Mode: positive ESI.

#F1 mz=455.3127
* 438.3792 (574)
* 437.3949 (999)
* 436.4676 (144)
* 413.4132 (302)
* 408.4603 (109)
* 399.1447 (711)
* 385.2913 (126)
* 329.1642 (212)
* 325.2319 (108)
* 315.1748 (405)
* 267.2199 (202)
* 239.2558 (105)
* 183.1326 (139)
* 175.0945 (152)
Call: Best ion formula, uncertain: C27H44NaO4+. Another ion of the same compound would help confirm this. RT = 40.6 min

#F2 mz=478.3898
* 435.7308 (137)
* 392.2020 (163)
* 329.9908 (131)
* 254.0403 (147)
* 167.9938 (482)
* 158.8291 (190)
* 152.1483 (155)
* 149.0220 (201)
* 137.1324 (273) C10H17+
* 123.1168 (204) C9H15+
* 109.1009 (331) C8H13+
* 103.1310 (312)
* 102.1274 (999) C6H16N+
* 99.0436 (158) C5H7O2+
Call: Best ion formula, uncertain: C29H52NO4+. RT = 40.9 min

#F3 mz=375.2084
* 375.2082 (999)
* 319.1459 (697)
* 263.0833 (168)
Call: Mass differences fit C4H8 to 319.1459. Ranked ion formulas (unconfirmed): C23H32ClO2+ (100% of fragment height). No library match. RT = 41.1 min

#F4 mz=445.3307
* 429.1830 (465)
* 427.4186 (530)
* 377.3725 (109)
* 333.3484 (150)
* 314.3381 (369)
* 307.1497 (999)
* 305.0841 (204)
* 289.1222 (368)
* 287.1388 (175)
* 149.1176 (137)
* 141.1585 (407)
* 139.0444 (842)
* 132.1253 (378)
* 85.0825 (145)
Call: By mass alone: 149.1176 C7H17O3+. No formula scored well. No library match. RT = 41.4 min

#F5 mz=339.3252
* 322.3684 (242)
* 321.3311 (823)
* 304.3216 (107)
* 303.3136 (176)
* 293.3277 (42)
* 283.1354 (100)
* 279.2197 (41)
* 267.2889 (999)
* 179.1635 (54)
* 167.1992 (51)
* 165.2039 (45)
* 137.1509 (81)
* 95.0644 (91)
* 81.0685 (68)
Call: Best ion formula, uncertain: C22H43O2+. Much of the strong signal is not assigned to this ion. RT = 41.5 min

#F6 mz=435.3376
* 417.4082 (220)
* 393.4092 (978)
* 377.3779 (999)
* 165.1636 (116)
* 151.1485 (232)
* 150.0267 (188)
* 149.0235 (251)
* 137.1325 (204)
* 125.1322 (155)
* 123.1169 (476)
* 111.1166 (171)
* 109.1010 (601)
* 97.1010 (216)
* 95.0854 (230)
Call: By mass alone: 165.1636 C12H21+, 151.1485 C11H19+, 137.1325 C10H17+, 125.1322 C9H17+, 123.1169 C9H15+, 111.1166 C8H15+, 109.1010 C8H13+, 97.1010 C7H13+, 95.0854 C7H11+. No formula scored well. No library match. RT = 42.1 min

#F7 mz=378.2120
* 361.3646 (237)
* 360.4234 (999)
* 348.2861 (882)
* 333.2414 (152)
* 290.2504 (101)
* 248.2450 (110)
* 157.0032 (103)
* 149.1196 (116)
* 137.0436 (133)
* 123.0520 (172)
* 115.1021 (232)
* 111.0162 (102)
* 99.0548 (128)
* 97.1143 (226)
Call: By mass alone: 99.0548 C4H7N2O+. No formula scored well. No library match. RT = 42.2 min

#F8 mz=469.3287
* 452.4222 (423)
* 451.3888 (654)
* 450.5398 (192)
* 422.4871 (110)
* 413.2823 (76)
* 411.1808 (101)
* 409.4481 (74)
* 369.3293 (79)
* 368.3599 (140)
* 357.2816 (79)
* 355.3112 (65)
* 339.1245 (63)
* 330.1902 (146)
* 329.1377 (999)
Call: Best ion formula, uncertain: C28H46NaO4+. Another ion of the same compound would help confirm this. RT = 42.3 min

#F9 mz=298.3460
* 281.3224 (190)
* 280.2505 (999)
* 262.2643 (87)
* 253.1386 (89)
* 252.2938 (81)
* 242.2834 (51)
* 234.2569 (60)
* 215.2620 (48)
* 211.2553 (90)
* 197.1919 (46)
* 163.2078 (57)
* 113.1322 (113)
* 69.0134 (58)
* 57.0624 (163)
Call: Best ion formula, uncertain: C20H44N+. Much of the strong signal is not assigned to this ion. RT = 42.8 min

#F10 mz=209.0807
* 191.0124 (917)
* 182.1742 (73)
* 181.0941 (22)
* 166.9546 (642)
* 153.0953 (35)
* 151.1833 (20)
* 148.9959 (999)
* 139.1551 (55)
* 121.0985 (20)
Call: Best ion formula, uncertain: C11H13O4+. This scan alone may not settle the call. Much of the strong signal is not assigned to this ion. RT = 42.9 min

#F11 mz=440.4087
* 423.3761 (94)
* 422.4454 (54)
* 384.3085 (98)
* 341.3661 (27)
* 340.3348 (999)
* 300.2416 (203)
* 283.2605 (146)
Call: Best ion formula, uncertain: C27H54NO3+. This scan alone may not settle the call. RT = 43.1 min

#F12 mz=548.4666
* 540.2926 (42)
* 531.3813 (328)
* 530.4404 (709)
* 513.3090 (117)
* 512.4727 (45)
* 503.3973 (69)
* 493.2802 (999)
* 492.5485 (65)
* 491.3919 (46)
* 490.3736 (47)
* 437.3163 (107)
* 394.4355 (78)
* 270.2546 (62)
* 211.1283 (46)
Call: Best ion formula, uncertain: C34H62NO4+. This scan alone may not settle the call. Much of the strong signal is not assigned to this ion. RT = 43.3 min

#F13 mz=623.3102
* 606.3217 (366)
* 605.5896 (115)
* 604.4072 (26)
* 568.0399 (34)
* 567.3212 (999) C36H43N2O4+ (C2O2 lost)
* 511.2624 (124) C37H35O2+ (CH8N2O4 lost)
* 321.9474 (141)
* 267.2890 (228)
Call: Tentatively Tetrandrine, COc1ccc2cc1Oc1ccc(cc1)CC1c3cc(c(OC)cc3CCN1C)Oc1c(OC)c(OC)cc3c1C(C2)N(C)CC3 (C38H42N2O6, [M+H]+). RT = 43.4 min.
Chance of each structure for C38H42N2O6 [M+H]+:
Tetrandrine, COc1ccc2cc1Oc1ccc(cc1)CC1c3cc(c(OC)cc3CCN1C)Oc1c(OC)c(OC)cc3c1C(C2)N(C)CC3 (61%)
not listed (39%)

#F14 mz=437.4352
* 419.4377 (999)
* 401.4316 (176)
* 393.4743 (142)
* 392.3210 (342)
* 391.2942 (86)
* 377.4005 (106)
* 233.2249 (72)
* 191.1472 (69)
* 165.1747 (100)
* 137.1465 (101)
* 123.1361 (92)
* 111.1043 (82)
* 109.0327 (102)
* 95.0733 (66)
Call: Ion formula C29H57O2+; adduct and structure open. This scan alone may not settle the call. Much of the strong signal is not assigned to this ion. RT = 43.7 min

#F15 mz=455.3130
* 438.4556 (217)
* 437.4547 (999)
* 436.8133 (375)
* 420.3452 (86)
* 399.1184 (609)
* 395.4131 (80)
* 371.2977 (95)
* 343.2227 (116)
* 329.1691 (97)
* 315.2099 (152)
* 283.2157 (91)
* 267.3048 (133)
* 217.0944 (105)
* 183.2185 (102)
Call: Best ion formula, uncertain: C27H44NaO4+. Another ion of the same compound would help confirm this. RT = 43.8 min

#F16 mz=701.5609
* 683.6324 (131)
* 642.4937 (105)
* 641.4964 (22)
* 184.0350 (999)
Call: Best ion formula, uncertain: C39H78N2O6P+. This scan alone may not settle the call. RT = 44.1 min

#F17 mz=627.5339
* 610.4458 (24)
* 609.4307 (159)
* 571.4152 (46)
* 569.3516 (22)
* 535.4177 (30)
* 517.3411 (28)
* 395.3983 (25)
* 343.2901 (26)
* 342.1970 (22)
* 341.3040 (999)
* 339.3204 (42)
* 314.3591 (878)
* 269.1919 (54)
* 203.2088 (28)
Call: Best ion formula, uncertain: C41H71O4+. RT = 44.2 min

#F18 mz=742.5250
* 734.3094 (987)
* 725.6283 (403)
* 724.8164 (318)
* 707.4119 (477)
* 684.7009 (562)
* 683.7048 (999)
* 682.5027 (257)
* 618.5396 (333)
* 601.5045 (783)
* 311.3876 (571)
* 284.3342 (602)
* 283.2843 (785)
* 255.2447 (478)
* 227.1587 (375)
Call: Mass differences fit C2H4O2 to 682.5027, C2H8NO4P to 601.5045. No formula scored well. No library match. RT = 44.4 min

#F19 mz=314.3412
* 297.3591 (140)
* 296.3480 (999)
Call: Best ion formula, uncertain: C20H44NO+. RT = 44.5 min

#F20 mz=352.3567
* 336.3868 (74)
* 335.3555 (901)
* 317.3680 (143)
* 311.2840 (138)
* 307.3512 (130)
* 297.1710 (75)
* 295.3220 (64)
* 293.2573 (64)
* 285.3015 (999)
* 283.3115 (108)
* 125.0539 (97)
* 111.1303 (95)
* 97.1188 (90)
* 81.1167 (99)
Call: Best ion formula, uncertain: C23H46NO+. This scan alone may not settle the call. RT = 44.6 min

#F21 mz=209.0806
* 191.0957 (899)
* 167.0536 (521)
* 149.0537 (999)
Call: Best ion formula, uncertain: C11H13O4+. This scan alone may not settle the call. Much of the strong signal is not assigned to this ion. RT = 45.0 min

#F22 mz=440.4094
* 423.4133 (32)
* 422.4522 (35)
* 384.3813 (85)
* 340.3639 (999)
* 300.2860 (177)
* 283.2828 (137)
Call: Ion formula C27H54NO3+; adduct and structure open. This scan alone may not settle the call. Much of the strong signal is not assigned to this ion. RT = 45.2 min

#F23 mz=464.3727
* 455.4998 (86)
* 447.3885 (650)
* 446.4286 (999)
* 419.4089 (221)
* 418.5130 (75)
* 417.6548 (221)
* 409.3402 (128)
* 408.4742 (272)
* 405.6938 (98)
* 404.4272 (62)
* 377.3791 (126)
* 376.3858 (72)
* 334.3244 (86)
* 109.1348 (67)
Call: Best ion formula, uncertain: C28H50NO4+. This scan alone may not settle the call. Much of the strong signal is not assigned to this ion. RT = 45.5 min

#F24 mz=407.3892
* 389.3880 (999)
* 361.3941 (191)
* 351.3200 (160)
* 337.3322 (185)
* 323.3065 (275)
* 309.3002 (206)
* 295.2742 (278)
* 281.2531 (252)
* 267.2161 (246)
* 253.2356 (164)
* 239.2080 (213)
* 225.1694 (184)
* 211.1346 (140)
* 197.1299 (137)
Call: Ion formula C27H51O2+; adduct and structure open. This scan alone may not settle the call. Much of the strong signal is not assigned to this ion. RT = 45.7 min

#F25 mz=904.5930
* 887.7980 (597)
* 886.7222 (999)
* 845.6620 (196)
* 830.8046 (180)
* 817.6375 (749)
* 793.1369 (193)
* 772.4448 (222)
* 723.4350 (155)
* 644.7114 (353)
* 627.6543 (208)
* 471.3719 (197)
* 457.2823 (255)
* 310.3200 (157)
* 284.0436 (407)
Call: Best ion formula, uncertain: C47H87NO13P+. This scan alone may not settle the call. Much of the strong signal is not assigned to this ion. RT = 45.7 min

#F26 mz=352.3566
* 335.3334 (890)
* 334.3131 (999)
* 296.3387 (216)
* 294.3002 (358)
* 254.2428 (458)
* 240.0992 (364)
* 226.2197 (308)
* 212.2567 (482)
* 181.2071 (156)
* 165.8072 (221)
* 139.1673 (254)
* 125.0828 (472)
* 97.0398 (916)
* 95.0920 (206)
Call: By mass alone: 97.0398 C4H5N2O+. No formula scored well. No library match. RT = 46.2 min

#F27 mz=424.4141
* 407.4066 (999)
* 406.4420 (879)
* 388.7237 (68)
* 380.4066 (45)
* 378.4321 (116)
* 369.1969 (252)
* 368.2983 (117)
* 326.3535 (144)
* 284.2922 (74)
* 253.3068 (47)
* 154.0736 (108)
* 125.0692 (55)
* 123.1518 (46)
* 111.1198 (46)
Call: Best ion formula, uncertain: C27H54NO2+. Another ion of the same compound would help confirm this. Much of the strong signal is not assigned to this ion. RT = 46.4 min

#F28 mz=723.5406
* 723.5476 (62) C39H77N2NaO6P+ precursor
* 664.4670 (384) C36H68NNaO6P+ (C3H9N lost)
* 540.4750 (999)
* 518.4930 (25)
* 500.4828 (25)
* 184.0735 (43)
* 146.9819 (113) C2H5NaO4P+
Call: A weak lead: SM 34:2;O2, C39H77N2O6P, [M+Na]+. RT = 46.5 min

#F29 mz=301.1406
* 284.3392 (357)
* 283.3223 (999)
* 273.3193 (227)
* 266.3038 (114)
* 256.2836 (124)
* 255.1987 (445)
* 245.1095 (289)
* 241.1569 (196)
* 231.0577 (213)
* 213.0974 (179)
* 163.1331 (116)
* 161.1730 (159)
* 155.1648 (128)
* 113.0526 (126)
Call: Best ion formula, uncertain: C16H22NaO4+. Much of the strong signal is not assigned to this ion. RT = 46.6 min

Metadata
Source: Homo sapiens
MS platform: LTQ Orbitrap Velos
Method: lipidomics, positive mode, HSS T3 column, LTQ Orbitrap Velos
Treatment: mock infection
Extract: MPLEx chloroform phase (lipids)
Material: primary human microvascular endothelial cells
Time: 48 h
Data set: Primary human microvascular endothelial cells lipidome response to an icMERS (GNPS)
Tags: omics, lipidomics, MERS-CoV
